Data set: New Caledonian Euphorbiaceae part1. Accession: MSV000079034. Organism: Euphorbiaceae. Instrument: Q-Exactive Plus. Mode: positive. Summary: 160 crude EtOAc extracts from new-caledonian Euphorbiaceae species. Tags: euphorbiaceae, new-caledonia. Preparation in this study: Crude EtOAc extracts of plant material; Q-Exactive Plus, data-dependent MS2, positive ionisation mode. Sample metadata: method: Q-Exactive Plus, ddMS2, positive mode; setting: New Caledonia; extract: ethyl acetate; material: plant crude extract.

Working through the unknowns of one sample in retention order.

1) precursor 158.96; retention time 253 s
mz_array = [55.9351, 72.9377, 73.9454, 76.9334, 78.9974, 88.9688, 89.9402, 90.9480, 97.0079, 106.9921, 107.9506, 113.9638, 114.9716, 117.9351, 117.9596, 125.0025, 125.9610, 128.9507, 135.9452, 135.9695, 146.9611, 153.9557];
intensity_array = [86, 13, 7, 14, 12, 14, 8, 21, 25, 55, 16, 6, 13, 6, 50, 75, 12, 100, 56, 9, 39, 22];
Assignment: Reads as inorganic or metal-containing ion.

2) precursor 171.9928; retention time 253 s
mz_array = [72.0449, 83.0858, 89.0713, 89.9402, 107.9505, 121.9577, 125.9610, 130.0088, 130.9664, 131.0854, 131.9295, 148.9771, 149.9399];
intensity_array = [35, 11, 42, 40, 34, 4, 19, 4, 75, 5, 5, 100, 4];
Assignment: Reads as inorganic or metal-containing ion.

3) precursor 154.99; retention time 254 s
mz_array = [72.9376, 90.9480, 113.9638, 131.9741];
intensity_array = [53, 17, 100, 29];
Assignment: Reads as inorganic or metal-containing ion.

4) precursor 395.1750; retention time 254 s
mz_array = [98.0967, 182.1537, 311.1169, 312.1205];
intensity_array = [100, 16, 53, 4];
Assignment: Small ions: 98.0967 C6H12N+.

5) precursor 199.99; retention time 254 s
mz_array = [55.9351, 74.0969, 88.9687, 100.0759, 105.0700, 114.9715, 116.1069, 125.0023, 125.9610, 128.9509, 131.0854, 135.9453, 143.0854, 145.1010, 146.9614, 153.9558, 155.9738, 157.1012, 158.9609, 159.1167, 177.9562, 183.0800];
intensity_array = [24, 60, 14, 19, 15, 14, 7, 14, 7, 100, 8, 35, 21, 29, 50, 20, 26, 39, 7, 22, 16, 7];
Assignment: Reads as iron adduct ion (FeC4H13O3Cl+).

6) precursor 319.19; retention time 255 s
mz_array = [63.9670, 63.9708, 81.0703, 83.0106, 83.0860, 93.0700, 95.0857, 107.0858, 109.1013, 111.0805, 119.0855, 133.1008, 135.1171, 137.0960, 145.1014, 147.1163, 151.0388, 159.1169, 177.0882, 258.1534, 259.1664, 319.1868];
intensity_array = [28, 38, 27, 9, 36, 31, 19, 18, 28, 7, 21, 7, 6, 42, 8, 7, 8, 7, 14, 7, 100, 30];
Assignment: Small ions: 159.1169 C12H15+, 151.0388 C8H7O3+, 145.1014 C11H13+, 137.0960 C9H13O+, 135.1171 C10H15+, 133.1008 C10H13+, 119.0855 C9H11+, 111.0805 C7H11O+, 109.1013 C8H13+, 107.0858 C8H11+, 95.0857 C7H11+, 93.0700 C7H9+, 83.0860 C6H11+, 81.0703 C6H9+.

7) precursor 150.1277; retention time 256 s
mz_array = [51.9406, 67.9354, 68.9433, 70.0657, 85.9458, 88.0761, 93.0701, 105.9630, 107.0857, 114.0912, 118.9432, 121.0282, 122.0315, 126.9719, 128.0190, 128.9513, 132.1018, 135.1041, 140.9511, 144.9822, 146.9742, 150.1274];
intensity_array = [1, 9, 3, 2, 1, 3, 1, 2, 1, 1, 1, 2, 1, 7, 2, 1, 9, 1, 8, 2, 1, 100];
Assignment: Small ions: 107.0857 C8H11+, 93.0701 C7H9+, 70.0657 C4H8N+.

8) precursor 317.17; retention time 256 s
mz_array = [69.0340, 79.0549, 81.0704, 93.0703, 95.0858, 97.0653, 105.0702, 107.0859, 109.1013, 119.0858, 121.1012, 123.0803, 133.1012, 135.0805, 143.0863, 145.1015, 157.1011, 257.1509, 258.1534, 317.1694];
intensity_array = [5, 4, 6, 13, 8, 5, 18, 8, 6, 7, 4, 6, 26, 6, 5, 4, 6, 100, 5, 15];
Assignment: Small ions: 157.1011 C12H13+, 135.0805 C9H11O+, 133.1012 C10H13+, 123.0803 C8H11O+, 119.0858 C9H11+, 109.1013 C8H13+, 107.0859 C8H11+, 105.0702 C8H9+, 95.0858 C7H11+, 93.0703 C7H9+, 81.0704 C6H9+, 69.0340 C4H5O+.

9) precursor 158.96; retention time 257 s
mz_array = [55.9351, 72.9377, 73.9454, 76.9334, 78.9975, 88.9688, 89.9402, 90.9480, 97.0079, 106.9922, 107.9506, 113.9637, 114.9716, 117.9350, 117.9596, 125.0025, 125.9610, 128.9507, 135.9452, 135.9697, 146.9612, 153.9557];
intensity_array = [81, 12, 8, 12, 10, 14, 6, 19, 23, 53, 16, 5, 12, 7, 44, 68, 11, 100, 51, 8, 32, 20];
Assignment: Reads as inorganic or metal-containing ion.

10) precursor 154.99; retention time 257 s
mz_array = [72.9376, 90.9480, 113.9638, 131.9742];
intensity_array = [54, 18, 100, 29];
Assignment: Reads as inorganic or metal-containing ion.

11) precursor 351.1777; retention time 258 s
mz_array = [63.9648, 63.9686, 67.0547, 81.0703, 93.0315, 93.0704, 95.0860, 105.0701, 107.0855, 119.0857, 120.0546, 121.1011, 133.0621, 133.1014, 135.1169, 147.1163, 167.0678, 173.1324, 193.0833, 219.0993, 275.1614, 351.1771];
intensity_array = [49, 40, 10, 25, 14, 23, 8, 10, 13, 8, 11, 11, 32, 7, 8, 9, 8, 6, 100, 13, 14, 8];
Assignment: Small ions: 173.1324 C13H17+, 135.1169 C10H15+, 133.1014 C10H13+, 121.1011 C9H13+, 119.0857 C9H11+, 107.0855 C8H11+, 105.0701 C8H9+, 95.0860 C7H11+, 93.0704 C7H9+, 81.0703 C6H9+, 67.0547 C5H7+.

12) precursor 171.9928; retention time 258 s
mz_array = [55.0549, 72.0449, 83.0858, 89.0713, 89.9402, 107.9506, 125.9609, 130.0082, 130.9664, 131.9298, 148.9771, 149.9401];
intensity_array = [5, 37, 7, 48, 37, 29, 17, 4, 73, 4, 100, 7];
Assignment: Reads as inorganic or metal-containing ion.

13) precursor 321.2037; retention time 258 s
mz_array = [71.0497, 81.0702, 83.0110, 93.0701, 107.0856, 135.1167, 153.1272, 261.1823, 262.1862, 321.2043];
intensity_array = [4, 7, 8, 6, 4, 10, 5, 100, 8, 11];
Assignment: Small ions: 153.1272 C10H17O+, 135.1167 C10H15+, 93.0701 C7H9+, 81.0702 C6H9+.

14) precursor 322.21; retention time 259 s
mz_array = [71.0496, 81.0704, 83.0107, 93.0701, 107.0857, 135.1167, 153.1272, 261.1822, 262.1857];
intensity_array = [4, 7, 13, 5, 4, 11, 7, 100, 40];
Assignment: Small ions: 153.1272 C10H17O+, 135.1167 C10H15+, 93.0701 C7H9+, 81.0704 C6H9+.

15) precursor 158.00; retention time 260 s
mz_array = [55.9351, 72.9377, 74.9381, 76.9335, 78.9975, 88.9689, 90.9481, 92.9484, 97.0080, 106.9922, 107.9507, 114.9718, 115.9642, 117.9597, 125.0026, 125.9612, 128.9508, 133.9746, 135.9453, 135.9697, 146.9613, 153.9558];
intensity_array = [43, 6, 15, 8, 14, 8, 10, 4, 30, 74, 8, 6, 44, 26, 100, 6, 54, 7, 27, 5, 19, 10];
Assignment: Reads as inorganic or metal-containing ion.

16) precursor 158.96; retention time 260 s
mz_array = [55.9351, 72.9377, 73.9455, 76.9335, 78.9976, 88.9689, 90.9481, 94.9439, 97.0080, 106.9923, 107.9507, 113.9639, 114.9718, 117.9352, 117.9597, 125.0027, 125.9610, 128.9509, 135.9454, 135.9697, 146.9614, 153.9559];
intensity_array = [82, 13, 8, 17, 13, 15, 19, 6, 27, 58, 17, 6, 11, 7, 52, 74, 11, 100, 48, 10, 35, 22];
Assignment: Reads as inorganic or metal-containing ion.

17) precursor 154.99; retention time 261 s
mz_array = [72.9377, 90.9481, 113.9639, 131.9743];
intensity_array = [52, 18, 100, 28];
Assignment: Reads as inorganic or metal-containing ion.

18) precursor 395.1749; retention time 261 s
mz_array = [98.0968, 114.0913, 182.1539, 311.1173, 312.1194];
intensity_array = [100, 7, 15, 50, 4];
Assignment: Small ions: 114.0913 C6H12NO+, 98.0968 C6H12N+.

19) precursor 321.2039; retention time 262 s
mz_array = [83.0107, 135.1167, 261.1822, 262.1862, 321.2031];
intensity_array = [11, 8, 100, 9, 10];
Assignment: Small ions: 135.1167 C10H15+.

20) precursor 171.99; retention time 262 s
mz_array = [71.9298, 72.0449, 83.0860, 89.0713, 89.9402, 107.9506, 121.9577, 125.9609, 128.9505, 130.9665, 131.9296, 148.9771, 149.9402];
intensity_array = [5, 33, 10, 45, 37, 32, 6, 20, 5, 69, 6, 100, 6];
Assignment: Reads as inorganic or metal-containing ion.

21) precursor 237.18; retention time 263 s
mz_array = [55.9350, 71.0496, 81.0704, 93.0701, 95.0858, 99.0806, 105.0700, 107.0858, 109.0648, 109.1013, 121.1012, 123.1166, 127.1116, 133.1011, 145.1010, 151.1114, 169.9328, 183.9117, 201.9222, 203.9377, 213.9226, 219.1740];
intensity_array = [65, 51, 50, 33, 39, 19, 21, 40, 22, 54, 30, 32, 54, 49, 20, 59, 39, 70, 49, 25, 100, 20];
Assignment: Not annotated.

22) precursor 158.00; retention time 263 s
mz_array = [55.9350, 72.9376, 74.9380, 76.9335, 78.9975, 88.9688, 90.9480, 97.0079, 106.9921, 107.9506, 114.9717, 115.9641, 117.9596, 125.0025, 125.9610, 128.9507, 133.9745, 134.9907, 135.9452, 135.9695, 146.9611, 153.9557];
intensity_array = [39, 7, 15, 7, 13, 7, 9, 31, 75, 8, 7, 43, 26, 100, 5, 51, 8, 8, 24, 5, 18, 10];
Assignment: Reads as inorganic or metal-containing ion.
